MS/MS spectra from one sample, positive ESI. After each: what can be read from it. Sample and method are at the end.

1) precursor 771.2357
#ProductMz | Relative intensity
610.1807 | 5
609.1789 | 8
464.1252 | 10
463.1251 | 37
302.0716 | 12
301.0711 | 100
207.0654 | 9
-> [M+H]+ of C34H42O20; a weak lead is COc1ccc(-c2cc(=O)c3c(O)cc(OC4OC(COC5OC(C)C(O)C(O)C5O)C(OC5OC(CO)C(O)C(O)C5O)C(O)C4O)cc3o2)cc1O or something close to it. Class: Flavonoids. RT 3.9 min.
Assigned peaks: 207.0654: C11H11O4+; 301.0711: C16H13O6+; 463.1251: C22H23O11+; 609.1789: C28H33O15+

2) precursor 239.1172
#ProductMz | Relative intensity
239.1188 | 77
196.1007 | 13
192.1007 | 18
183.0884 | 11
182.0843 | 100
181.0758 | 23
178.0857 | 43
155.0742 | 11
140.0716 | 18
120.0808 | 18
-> Ion C15H15N2O+, likely [M+H]+ of C15H14N2O; structure open. This scan alone may not settle the call. RT 3.7 min.
Assigned peaks: 120.0808: C8H10N+; 181.0758: C12H9N2+; 182.0843: C12H10N2+•; 196.1007: C13H12N2+•; 239.1188: C15H15N2O+ (precursor)
Ranked candidates for C15H14N2O [M+H]+: 1-(9H-pyrido[3,4-b]indol-1-yl)but-3-en-1-ol, C=CCC(O)c1nccc2c1[nH]c1ccccc12, p=33%; CC1CC(O)c2ccc3c([nH]c4cccnc43)c21, p=3%; 2,3,4,6-tetrahydro-1H-indolo[2,3-b]quinolin-1-ol, OC1CCCc2nc3[nH]c4ccccc4c3cc21, p=3%; something else, p=61%

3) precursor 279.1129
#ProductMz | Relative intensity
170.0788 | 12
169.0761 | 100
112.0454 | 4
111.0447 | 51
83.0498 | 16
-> Ion formula probably C17H15N2O2+. RT 3.7 min.
Assigned peaks: 83.0498: C5H7O+; 111.0447: C6H7O2+; 169.0761: C11H9N2+
Ranked candidates for C17H14N2O2 [M+H]+: 2-(3-naphthalen-1-yl-1,2,4-oxadiazol-5-yl)cyclopentan-1-one, O=C1CCCC1c1nc(-c2cccc3ccccc23)no1, p=19%; 2-(3-naphthalen-2-yl-1,2,4-oxadiazol-5-yl)cyclopentan-1-one, O=C1CCCC1c1nc(-c2ccc3ccccc3c2)no1, p=4%; OCc1ccc(Cn2c3ccccc3c3ccncc32)o1 (in silico), p=3%; Cc1ccc(C(O)n2c3ccccc3c3ccncc32)o1 (in silico), p=3%; something else, p=71%

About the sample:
Source given for the study: food metagenome
Instrument: maXis
Preparation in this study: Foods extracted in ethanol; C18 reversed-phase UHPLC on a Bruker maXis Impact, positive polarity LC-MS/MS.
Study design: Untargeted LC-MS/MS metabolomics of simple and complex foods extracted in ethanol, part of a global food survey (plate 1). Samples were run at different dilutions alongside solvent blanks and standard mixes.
Sample metadata: dose: 25x dilution; material: food; extract: ethanol; method: C18 RP-UHPLC, positive mode, maXis Impact
Title: FOOD Project - Plate 1
Keywords: Global FoodOmics, plate_1, simple and complex
